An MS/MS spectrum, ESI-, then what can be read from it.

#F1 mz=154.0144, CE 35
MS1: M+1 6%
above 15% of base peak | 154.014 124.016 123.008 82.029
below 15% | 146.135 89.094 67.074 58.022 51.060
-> Likely formula C6H5NO4 ([M-H]-, ion C6H4NO4-). Retention time: 7.2 min.

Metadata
Sample origin: Homo sapiens
Acquired on: Thermo Fusion Tribrid Orbitrap
Treatment: before FMT-AID
Material: colon biopsy
Clinical group: ulcerative colitis
Run details: sample source: Biopsy; factor: Pre-FMT; chromatography: Reversed phase; ACQUITY UPLC CSH C18 (100 x 1 mm, 1.7 um)
Dataset: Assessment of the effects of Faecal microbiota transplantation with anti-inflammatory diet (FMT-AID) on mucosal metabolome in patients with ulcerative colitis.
